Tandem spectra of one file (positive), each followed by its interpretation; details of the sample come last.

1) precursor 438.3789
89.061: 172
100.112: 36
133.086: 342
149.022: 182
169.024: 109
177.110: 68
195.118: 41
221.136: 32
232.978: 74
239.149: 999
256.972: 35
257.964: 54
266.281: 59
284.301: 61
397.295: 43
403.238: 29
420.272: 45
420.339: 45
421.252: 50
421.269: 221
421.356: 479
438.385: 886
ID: Neutral losses: NH3 to 421.356. Small ions: 169.024 C6H5N2O4+. It comes off at 3.5 min.

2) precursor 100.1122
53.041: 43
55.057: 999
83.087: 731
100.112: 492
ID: Composition C6H14N+; not identified further. It comes off at 3.6 min.

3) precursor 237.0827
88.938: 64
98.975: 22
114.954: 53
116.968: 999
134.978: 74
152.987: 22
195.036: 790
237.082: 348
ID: Probably not a sample metabolite as such: calcium adduct ion, CaC8H21O3S+. It comes off at 3.6 min.

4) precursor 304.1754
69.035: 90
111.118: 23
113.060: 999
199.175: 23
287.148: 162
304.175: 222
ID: Tentatively C=C(C)C(=O)OCCOCCOCCOC(=O)C(=C)C or a related isomer (C14H22O6, [M+NH4]+). Likely class: Carboxylic acids and derivatives. It comes off at 3.6 min.
Ranked candidates for C14H22O6 [M+NH4]+: 0.47 C=C(C)C(=O)OCCOCCOCCOC(=O)C(=C)C; 0.53 something else
Peak formulas, by exact mass: 304.175 C14H26NO6+ (precursor); 287.148 C14H23O6+ (loss of NH3); 113.060 C6H9O2+ (loss of C8H17NO4)

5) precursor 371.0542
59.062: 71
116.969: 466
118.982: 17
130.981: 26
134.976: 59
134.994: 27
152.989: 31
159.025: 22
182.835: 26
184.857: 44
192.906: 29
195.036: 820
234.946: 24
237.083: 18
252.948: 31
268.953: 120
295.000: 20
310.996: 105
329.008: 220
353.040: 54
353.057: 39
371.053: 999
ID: Likely metal adduct ion. It comes off at 3.6 min.

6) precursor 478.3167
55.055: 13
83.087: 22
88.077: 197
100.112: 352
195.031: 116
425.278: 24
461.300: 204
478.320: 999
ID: Small ions: 100.112 C6H14N+, 88.077 C4H10NO+. It comes off at 3.7 min.

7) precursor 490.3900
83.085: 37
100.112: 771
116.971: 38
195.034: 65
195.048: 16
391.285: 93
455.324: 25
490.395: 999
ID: Formula candidates: C27H56NO4S+, score 0.26. Small ions: 100.112 C6H14N+. It comes off at 3.7 min.

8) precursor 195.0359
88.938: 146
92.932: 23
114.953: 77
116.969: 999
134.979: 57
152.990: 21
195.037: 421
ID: Likely inorganic or metal-containing ion. It comes off at 3.7 min.

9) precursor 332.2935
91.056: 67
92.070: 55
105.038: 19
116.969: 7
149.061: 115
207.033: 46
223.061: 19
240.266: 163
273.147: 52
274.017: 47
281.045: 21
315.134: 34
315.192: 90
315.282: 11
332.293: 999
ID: Tentative composition C20H39NNaO+. This ion alone may not settle the call. It comes off at 3.7 min.

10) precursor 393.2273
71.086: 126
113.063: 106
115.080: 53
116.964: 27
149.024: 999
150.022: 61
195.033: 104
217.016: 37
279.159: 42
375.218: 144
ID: Neutral losses: H2O to 375.218. Small ions: 71.086 C5H11+. It comes off at 3.7 min.

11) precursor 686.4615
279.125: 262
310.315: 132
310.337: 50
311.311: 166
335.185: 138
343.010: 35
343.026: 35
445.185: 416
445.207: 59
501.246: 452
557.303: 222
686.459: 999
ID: C40H64NO8+; most likely C40H60O8 as [M+NH4]+. No structure assigned. It comes off at 3.7 min.
Ranked candidates for C40H60O8 [M+NH4]+: 0.17 CC(C)(C)c1cc(CCC(=O)OCC2(COC(=O)CCc3cc(C(C)(C)C)c(O)c(C(C)(C)C)c3)COCOC2)cc(C(C)(C)C)c1O (in silico); 0.83 something else
Peak formulas, by exact mass: 686.459 C40H64NO8+ (precursor); 501.246 C28H37O8+ (loss of C12H27N); 445.207 C24H31NO7+•; 445.185 C24H29O8+; 335.185 C19H27O5+; 279.125 C15H19O5+

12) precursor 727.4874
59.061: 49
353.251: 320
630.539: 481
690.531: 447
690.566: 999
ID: Tentative composition C42H67N2O8+. This ion alone may not settle the call. It comes off at 3.7 min.

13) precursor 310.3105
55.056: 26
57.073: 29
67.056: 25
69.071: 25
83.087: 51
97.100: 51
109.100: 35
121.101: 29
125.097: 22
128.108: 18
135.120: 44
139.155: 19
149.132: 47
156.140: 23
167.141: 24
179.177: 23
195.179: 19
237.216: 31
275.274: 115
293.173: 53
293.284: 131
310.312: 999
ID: Likely the lipid FA 20:1 amide (C20H39NO, [M+H]+). It comes off at 3.7 min.

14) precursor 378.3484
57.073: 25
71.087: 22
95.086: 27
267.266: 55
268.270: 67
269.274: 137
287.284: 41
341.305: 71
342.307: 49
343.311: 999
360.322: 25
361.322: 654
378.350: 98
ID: Tentative composition C21H46NO4+. The selected precursor is its M+2 isotope peak. It comes off at 3.7 min.

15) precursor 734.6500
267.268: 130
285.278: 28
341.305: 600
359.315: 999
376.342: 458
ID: A weak lead: MG 18:0, C21H42O4, [2M+NH4]+. This ion alone may not settle the call. It comes off at 3.7 min.
Peak formulas, by exact mass: 376.342 C21H46NO4+; 359.315 C21H43O4+; 341.305 C21H41O3+; 267.268 C18H35O+

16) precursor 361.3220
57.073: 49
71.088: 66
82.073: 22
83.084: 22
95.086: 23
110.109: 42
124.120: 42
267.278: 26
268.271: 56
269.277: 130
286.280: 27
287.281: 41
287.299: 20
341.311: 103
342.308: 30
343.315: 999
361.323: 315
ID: Formula candidates: C21H46O2P+, score 0.13. It comes off at 3.8 min.

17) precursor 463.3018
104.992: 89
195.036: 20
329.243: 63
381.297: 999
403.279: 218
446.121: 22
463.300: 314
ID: Formula candidates: C22H43N2O8+, score 0.08. It comes off at 3.9 min.

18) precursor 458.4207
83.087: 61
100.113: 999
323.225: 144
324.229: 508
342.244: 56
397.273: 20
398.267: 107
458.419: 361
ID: Small ions: 100.113 C6H14N+, 83.087 C6H11+. It comes off at 3.9 min.

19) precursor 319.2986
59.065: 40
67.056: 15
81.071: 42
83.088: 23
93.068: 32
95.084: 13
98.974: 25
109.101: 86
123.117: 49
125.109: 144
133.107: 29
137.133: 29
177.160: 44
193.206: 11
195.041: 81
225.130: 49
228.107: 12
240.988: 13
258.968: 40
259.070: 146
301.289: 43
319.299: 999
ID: Tentative composition C22H39O+. A better scan would help confirm this. It comes off at 4.0 min.

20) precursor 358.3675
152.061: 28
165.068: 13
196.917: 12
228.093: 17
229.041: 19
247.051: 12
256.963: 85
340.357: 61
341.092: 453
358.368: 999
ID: Tentative composition C22H48NO2+. The call may need more than this one scan. It comes off at 4.0 min.

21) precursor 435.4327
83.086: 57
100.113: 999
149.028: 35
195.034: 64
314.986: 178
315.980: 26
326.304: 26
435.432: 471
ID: C28H55N2O+; most likely C28H54N2O as [M+H]+. No structure assigned. It comes off at 4.0 min.
Peak formulas, by exact mass: 435.432 C28H55N2O+ (precursor); 100.113 C6H14N+; 83.086 C6H11+

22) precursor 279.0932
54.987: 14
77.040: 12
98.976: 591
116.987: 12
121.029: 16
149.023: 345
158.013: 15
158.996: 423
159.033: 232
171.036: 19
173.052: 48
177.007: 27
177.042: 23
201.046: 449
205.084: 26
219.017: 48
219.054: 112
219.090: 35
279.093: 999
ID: Composition C18H16OP+; not identified further. Some main peaks are unassigned, so the spectrum may be mixed. It comes off at 4.0 min.

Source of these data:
Sample origin: Mus musculus
Run details: material: sciatic nerve; strain: BL6 (C57BL/6J); treatment: control diet; time: 36 weeks of age; genotype: wild type; method: QTOF positive mode
Project: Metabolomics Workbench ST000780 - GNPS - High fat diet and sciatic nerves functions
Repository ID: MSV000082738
